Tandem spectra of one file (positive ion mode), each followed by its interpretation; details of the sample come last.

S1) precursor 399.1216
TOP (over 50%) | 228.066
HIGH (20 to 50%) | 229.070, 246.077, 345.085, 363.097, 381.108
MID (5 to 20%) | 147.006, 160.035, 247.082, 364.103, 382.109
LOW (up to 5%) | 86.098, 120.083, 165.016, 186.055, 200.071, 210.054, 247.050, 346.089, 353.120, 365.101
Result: Assigned ions: 381.108 C20H17N2O6+, 363.097 C20H15N2O5+, 345.085 C20H13N2O4+, 246.077 C13H12NO4+, 228.066 C13H10NO3+, 200.071 C12H10NO2+. Likely formula C20H18N2O7 ([M+H]+, ion C20H19N2O7+). Likely class: Benzene and substituted derivatives. Confidence 0.84. Retention time: 196 s.

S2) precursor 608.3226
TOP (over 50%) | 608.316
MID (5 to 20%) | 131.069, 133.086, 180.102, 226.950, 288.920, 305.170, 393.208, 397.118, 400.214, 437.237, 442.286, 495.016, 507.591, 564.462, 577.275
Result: Best ion formula, uncertain: C33H43N4O7+. The selected precursor is its M+1 isotope peak. Confidence 0.53. Retention time: 229 s.

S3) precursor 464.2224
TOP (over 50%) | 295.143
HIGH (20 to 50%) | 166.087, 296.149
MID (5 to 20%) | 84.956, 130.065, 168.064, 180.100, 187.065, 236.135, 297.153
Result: Best ion formula, uncertain: C26H30N3O5+. This scan alone may not settle the call. Confidence 0.74. Retention time: 275 s.

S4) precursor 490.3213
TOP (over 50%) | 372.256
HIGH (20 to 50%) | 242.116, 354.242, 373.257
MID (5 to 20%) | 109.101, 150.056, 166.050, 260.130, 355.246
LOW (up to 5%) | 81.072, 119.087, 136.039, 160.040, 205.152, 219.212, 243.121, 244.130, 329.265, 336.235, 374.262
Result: Assigned ions: 372.256 C23H34NO3+, 354.242 C23H32NO2+. Likely formula C28H43NO6 ([M+H]+, ion C28H44NO6+). Confidence 0.80. Retention time: 371 s.

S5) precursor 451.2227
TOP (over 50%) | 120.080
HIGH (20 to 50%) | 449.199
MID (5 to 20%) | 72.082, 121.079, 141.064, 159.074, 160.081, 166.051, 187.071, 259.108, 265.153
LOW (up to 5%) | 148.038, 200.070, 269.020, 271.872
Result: Likely formula C21H30N4O7 ([M+H]+, ion C21H31N4O7+). This scan alone may not settle the call. Confidence 0.86. Retention time: 175 s.
Candidates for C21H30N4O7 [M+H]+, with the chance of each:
- CC(N)C(=O)NC(CC(=O)O)C(=O)NC(Cc1ccccc1)C(=O)NC(C(=O)O)C(C)C (in silico): 0.14
- none of these: 0.86

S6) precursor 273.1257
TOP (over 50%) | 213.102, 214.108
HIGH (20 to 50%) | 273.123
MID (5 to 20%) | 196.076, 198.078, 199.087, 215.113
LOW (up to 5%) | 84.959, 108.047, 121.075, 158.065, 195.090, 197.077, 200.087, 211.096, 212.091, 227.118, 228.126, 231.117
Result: Main product ions: 213.102 C13H13N2O+, 199.087 C12H11N2O+, 196.076 C13H10NO+, 121.075 C7H9N2+. Likely formula C15H16N2O3 ([M+H]+, ion C15H17N2O3+). Confidence 0.74. Retention time: 152 s.

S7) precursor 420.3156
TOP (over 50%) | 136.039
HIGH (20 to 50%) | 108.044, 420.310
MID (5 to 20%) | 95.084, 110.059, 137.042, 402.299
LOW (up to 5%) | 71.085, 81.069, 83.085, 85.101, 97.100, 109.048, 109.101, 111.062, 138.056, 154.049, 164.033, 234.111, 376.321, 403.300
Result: Assigned ions: 402.299 C25H40NO3+, 136.039 C7H6NO2+, 110.059 C6H8NO+, 108.044 C6H6NO+. [M+H]+ of C25H41NO4; probably 2-hydroxy-5-(octadecanoylamino)benzoic acid, CCCCCCCCCCCCCCCCCC(=O)Nc1ccc(O)c(C(=O)O)c1 or a near isomer. Likely class: Benzene and substituted derivatives. Confidence 0.75. Retention time: 527 s.
Candidates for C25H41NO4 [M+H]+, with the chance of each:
- 2-hydroxy-5-(octadecanoylamino)benzoic acid, CCCCCCCCCCCCCCCCCC(=O)Nc1ccc(O)c(C(=O)O)c1: 0.75
- none of these: 0.25

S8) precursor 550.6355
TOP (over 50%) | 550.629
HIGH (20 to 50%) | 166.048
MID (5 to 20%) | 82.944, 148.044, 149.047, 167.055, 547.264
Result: Likely inorganic or metal-containing ion. This scan alone may not settle the call. Confidence 0.58. Retention time: 574 s.

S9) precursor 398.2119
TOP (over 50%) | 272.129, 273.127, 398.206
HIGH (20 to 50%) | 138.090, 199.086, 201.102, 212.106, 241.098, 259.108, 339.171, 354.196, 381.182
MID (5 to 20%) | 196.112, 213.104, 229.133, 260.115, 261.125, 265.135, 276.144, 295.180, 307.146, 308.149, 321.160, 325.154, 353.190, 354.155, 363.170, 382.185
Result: Fragment formulas: 273.127 C20H17O+, 272.129 C16H18NO3+. Best ion formula, uncertain: C22H28N3O4+. Confidence 0.63. Retention time: 216 s.

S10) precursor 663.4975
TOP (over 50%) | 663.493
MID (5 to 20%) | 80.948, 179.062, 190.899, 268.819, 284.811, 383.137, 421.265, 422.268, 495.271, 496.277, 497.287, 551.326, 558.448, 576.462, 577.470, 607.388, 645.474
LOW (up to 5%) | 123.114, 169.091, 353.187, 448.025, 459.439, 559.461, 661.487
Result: Best ion formula, uncertain: C36H68N2NaO7+. This scan alone may not settle the call. Retention time: 604 s.

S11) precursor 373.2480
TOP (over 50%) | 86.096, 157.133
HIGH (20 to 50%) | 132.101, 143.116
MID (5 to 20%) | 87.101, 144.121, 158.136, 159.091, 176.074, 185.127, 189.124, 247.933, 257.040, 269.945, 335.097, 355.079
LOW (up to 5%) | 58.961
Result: Likely formula C17H32N4O5 ([M+H]+, ion C17H33N4O5+). Likely class: Polypeptides. This scan alone may not settle the call. Confidence 0.84. Retention time: 192 s.

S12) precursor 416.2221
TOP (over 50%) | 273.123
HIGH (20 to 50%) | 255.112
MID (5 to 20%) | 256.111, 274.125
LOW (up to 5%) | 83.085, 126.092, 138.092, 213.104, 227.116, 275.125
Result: Fragments: 256.111 C19H14N+, 227.116 C14H15N2O+. Best ion formula, uncertain: C22H30N3O5+. Confidence 0.62. Retention time: 193 s.

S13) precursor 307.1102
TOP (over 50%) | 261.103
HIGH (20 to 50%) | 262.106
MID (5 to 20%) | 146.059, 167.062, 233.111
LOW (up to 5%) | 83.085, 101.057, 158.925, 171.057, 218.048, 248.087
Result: Main product ions: 261.103 C17H13N2O+, 146.059 C9H8NO+. Best ion formula, uncertain: C18H15N2O3+. Confidence 0.58. Retention time: 203 s.

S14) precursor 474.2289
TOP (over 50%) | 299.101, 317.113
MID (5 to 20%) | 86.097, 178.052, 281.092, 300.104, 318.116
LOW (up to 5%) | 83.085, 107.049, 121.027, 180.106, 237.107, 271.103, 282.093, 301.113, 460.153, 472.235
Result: Fragment formulas: 299.101 C16H15N2O4+, 86.097 C5H12N+. Best ion formula, uncertain: C24H32N3O7+. Confidence 0.73. Retention time: 207 s.

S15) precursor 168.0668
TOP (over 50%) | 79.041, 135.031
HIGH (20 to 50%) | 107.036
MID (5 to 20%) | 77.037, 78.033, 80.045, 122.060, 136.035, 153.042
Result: Assigned ions: 122.060 C7H8NO+, 78.033 C5H4N+, 77.037 C6H5+. [M+H]+ of C8H9NO3; best candidate, uncertain: 2-Amino-3-methoxybenzoic acid, COc1cccc(C(=O)O)c1N. Likely class: Benzene and substituted derivatives. Confidence 0.64. Retention time: 21 s.
Candidates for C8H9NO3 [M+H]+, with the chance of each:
- 2-Amino-3-methoxybenzoic acid, COc1cccc(C(=O)O)c1N: 0.64
- 3-amino-2-methoxybenzoic acid, COc1c(N)cccc1C(=O)O: 0.05
- none of these: 0.31

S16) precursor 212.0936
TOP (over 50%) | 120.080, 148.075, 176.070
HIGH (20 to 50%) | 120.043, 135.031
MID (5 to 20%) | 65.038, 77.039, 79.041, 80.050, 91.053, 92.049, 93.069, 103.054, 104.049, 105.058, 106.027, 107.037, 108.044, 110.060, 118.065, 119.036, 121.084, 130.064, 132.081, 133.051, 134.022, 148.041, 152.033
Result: [M+H]+ of C10H13NO4; a weak lead is CC(O)CNc1c(O)cccc1C(=O)O or something close to it. Likely class: Benzene and substituted derivatives. Confidence 0.58. Retention time: 30 s.
Candidates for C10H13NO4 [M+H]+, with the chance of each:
- CC(O)CNc1cc(C(=O)O)ccc1O: 0.17
- CC(O)CNc1c(O)cccc1C(=O)O: 0.10
- CC(O)CNc1ccc(O)c(C(=O)O)c1 (in silico): 0.07
- none of these: 0.66

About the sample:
Sample origin: Homo sapiens
Instrument: maXis
Preparation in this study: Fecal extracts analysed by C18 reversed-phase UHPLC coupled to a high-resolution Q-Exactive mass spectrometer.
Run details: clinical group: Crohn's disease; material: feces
Project: IBD Severity Part 2 Human Samples
Keywords: Human, IBD, Fecal, Serum
